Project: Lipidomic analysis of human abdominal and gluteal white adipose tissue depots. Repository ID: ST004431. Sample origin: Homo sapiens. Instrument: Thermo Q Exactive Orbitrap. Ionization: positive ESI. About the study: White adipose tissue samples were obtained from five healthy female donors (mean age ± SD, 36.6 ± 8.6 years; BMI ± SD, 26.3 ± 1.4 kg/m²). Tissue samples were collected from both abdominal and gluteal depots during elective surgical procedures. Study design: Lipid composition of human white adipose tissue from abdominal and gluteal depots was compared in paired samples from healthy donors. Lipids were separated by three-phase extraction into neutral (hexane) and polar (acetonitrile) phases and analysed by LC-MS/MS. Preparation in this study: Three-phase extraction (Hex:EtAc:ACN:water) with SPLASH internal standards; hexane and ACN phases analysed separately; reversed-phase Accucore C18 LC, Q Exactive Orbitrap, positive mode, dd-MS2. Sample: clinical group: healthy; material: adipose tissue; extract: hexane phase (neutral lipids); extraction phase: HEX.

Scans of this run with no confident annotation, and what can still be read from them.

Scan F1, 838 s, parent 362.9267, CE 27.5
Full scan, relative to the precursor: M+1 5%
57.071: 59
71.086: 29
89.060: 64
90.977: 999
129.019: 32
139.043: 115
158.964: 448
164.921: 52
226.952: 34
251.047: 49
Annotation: Reads as salt cluster ion (C5H5O10Na6+). (p = 0.94)

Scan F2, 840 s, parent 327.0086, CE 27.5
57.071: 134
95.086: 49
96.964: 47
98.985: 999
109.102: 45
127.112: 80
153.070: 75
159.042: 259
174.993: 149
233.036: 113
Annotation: Best ion formula, uncertain: C9H19Cl3O4P+. Class: Organic phosphoric acids and derivatives. (p = 0.88) The spectrum may be mixed.
Assigned peaks: 57.071 = C4H9+ | 95.086 = C7H11+ | 109.102 = C8H13+ | 127.112 = C8H15O+
Possible structures for C9H18Cl3O4P [M+H]+ (probability): Tris(1-chloro-2-propyl)phosphate, CC(CCl)OP(=O)(OC(C)CCl)OC(C)CCl (0.30) | Tris(2-chloropropyl) phosphate, CC(Cl)COP(=O)(OCC(C)Cl)OCC(C)Cl (0.04) | other (0.66)

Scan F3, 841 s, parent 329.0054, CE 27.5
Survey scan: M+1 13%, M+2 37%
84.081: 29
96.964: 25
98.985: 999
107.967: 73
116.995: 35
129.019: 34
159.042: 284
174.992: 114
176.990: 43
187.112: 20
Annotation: Best ion formula, uncertain: C9H19Cl3O4P+. What was isolated is the M+2 isotope of that ion. (p = 0.86)

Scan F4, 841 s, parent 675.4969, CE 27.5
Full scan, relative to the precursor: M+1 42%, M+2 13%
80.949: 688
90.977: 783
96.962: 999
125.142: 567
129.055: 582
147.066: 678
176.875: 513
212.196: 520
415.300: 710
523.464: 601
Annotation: Composition C39H72KO6+; not identified further. This ion alone may not settle the call. Much of the strong signal is not assigned to this ion.

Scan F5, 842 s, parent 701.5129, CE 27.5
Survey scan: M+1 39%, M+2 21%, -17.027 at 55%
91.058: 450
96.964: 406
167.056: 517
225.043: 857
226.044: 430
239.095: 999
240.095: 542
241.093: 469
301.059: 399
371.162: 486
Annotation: Composition C41H74KO6+; not identified further. This ion alone may not settle the call. Much of the strong signal is not assigned to this ion.

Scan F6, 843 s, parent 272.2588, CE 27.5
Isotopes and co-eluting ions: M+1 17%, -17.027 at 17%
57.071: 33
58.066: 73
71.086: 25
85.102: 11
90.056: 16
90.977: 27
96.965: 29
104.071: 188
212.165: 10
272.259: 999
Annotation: [M+H]+ of C16H33NO2; a weak lead is 2-(Dodecyldimethylammonio)acetate, CCCCCCCCCCCC[N+](C)(C)CC(=O)[O-] or something close to it. Class: Carboxylic acids and derivatives. (p = 0.70).
Assigned peaks: 57.071 = C4H9+ | 58.066 = C3H8N+ | 71.086 = C5H11+ | 85.102 = C6H13+ | 90.056 = C3H8NO2+ | 104.071 = C4H10NO2+ | 272.259 = precursor
Possible structures for C16H33NO2 [M+H]+ (probability): 2-(Dodecyldimethylammonio)acetate, CCCCCCCCCCCC[N+](C)(C)CC(=O)[O-] (0.70) | other (0.30)

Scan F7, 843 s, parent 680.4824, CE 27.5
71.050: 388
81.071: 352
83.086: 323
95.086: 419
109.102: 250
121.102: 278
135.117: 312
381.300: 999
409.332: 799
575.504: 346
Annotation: Composition C42H67NO4P+; not identified further. This ion alone may not settle the call. (p = 0.96) The spectrum may be mixed.
Assigned peaks: 71.050 = C4H7O+ | 81.071 = C6H9+ | 83.086 = C6H11+ | 95.086 = C7H11+ | 109.102 = C8H13+

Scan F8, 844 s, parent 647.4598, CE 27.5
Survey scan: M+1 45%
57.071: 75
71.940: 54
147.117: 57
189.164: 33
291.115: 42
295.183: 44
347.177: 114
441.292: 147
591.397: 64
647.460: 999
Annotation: [M+H]+ of C42H63O3P; best candidate, uncertain: Irgafos 168, CC(C)(C)c1ccc(OP(Oc2ccc(C(C)(C)C)cc2C(C)(C)C)Oc2ccc(C(C)(C)C)cc2C(C)(C)C)c(C(C)(C)C)c1. Class: Benzene and substituted derivatives. (p = 0.61).
Assigned peaks: 57.071 = C4H9+ | 147.117 = C11H15+ | 189.164 = C14H21+ | 591.397 = C38H56O3P+ loss of C4H8 | 647.460 = precursor
Possible structures for C42H63O3P [M+H]+ (probability): Irgafos 168, CC(C)(C)c1ccc(OP(Oc2ccc(C(C)(C)C)cc2C(C)(C)C)Oc2ccc(C(C)(C)C)cc2C(C)(C)C)c(C(C)(C)C)c1 (0.61) | tris(3,5-ditert-butylphenyl) phosphite, CC(C)(C)c1cc(OP(Oc2cc(C(C)(C)C)cc(C(C)(C)C)c2)Oc2cc(C(C)(C)C)cc(C(C)(C)C)c2)cc(C(C)(C)C)c1 (0.07) | other (0.32)

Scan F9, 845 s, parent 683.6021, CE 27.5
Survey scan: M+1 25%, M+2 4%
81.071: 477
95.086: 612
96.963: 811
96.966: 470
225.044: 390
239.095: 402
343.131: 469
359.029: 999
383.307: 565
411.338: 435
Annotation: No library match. Formula: undetermined. By mass alone: 95.086 C7H11+, 81.071 C6H9+.

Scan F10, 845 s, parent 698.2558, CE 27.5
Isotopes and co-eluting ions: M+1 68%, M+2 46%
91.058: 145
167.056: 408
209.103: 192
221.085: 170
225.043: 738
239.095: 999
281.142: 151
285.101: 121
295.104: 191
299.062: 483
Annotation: Likely siloxane background ion. (p = 0.95)

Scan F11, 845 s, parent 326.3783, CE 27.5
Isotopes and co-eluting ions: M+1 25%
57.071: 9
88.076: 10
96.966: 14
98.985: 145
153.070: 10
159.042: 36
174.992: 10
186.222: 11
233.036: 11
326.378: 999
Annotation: Best ion formula, uncertain: C22H48N+.

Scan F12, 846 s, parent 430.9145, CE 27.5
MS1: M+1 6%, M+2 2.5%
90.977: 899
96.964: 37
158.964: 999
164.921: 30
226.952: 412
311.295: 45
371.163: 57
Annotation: Reads as salt cluster ion (C6H6O12Na7+). (p = 0.84)

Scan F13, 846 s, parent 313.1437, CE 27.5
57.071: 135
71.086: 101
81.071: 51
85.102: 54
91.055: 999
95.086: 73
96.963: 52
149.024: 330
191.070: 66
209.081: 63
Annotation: Likely Benzyl butyl phthalate, CCCCOC(=O)c1ccccc1C(=O)OCc1ccccc1 or a close isomer (C19H20O4, [M+H]+). (p = 0.89) The spectrum may be mixed.
Assigned peaks: 57.071 = C4H9+ | 71.086 = C5H11+ | 81.071 = C6H9+ | 85.102 = C6H13+ | 91.055 = C7H7+ | 95.086 = C7H11+ | 149.024 = C8H5O3+ | 191.070 = C11H11O3+ | 209.081 = C11H13O4+
Possible structures for C19H20O4 [M+H]+ (probability): Benzyl butyl phthalate, CCCCOC(=O)c1ccccc1C(=O)OCc1ccccc1 (0.89) | other (0.11)

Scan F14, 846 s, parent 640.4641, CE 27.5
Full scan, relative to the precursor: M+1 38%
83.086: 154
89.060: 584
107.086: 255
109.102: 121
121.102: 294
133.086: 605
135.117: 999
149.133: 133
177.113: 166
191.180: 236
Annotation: Best ion formula, uncertain: C32H66NO11+. This spectrum alone may not be enough to confirm it. (p = 0.79).
Assigned peaks: 83.086 = C6H11+ | 89.060 = C4H9O2+ | 107.086 = C8H11+ | 109.102 = C8H13+ | 133.086 = C6H13O3+ | 149.133 = C11H17+ | 177.113 = C8H17O4+ | 191.180 = C14H23+

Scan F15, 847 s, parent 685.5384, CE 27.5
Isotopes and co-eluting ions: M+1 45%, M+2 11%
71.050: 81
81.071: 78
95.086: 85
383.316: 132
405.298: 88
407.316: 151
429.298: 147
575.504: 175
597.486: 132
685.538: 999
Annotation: Ion C41H74NaO6+, likely [M+Na]+ of C41H74O6; structure open. (p = 0.94).
Assigned peaks: 71.050 = C4H7O+ | 81.071 = C6H9+ | 95.086 = C7H11+ | 405.298 = C23H42NaO4+ | 429.298 = C25H42NaO4+ | 597.486 = C37H66NaO4+ loss of C4H8O2 | 685.538 = precursor
